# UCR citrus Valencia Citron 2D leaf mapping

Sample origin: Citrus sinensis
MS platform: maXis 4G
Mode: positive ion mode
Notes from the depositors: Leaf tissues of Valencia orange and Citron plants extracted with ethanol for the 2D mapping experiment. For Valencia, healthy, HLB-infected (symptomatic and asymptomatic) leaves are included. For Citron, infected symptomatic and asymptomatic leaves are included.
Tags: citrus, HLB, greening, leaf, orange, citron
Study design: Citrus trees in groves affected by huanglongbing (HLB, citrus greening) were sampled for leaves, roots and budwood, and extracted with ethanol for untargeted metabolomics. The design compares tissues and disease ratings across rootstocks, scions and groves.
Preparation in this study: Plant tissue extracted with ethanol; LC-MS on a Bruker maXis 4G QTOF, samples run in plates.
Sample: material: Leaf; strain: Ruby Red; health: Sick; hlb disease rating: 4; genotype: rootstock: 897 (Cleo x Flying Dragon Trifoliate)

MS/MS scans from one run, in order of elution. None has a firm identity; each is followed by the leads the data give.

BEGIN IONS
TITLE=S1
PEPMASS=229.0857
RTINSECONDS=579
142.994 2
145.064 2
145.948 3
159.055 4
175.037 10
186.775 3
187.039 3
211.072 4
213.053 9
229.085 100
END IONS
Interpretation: Ion formula C14H13O3+; adduct and structure open.

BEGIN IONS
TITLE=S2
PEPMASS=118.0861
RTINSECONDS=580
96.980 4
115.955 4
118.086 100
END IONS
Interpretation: Best ion formula, uncertain: C5H12NO2+. A better scan would help confirm this.

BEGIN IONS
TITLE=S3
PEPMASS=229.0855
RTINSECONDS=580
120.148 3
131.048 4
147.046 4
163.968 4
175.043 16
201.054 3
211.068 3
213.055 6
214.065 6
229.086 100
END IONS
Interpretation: Ion formula C14H13O3+; adduct and structure open.

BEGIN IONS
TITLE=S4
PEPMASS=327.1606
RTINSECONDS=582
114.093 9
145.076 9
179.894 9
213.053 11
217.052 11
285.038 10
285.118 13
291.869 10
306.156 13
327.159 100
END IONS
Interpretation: Best ion formula, uncertain: C20H23O4+. A better scan would help confirm this.

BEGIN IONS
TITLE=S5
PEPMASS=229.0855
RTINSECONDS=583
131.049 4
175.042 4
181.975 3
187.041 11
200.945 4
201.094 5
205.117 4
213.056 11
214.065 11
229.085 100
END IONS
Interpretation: Ion formula C14H13O3+; adduct and structure open.

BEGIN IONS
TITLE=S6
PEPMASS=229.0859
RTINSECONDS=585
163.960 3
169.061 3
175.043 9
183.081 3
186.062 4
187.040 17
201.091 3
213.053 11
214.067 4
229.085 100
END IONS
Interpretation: Ion formula C14H13O3+; adduct and structure open.

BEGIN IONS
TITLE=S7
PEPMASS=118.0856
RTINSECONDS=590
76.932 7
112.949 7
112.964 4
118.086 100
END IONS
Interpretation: Best ion formula, uncertain: C5H12NO2+.

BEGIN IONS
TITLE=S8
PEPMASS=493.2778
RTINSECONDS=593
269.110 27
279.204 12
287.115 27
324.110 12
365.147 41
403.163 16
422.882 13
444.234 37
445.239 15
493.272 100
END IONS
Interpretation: No confident formula. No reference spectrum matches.

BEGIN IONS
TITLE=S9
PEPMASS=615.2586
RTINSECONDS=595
229.089 6
510.204 11
539.192 14 C33H28N2NaO4+
539.241 100
540.248 18
541.246 7
571.198 7 C32H28N4NaO5+
593.274 24
612.414 11
615.255 63 C35H36N4NaO5+ precursor
END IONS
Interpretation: Best ion formula, uncertain: C35H36N4NaO5+. This ion alone may not settle the call.

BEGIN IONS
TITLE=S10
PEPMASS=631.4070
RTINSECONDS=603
111.043 14 C6H7O2+
187.096 15 C9H15O4+
241.175 13
241.215 100 C15H29O2+
245.135 38
331.211 18 C17H31O6+
373.186 14 C18H29O8+
427.307 38 C24H43O6+
431.227 22 C21H35O9+
613.391 23 C33H57O10+
END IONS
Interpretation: Ion C33H59O11+, likely [M+H]+ of C33H58O11; structure open. This ion alone may not settle the call.

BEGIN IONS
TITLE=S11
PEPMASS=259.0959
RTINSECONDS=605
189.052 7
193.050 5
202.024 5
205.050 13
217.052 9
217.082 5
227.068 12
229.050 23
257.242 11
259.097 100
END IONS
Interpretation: Ion formula C15H15O4+; adduct and structure open.

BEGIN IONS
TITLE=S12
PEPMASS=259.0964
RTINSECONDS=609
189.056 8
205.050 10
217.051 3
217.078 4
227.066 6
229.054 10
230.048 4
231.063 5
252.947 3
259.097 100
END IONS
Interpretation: Ion formula C15H15O4+; adduct and structure open.

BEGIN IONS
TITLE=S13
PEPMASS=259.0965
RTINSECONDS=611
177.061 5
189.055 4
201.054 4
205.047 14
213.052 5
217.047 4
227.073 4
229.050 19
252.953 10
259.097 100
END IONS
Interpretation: Ion formula C15H15O4+; adduct and structure open.

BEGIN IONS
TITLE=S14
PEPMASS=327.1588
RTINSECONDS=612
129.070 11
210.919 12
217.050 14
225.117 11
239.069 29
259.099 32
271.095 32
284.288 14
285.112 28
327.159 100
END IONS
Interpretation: Ion formula C20H23O4+; adduct and structure open.

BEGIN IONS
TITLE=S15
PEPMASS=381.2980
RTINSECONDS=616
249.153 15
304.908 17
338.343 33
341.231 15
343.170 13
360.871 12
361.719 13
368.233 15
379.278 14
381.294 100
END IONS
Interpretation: No confident formula. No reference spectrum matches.
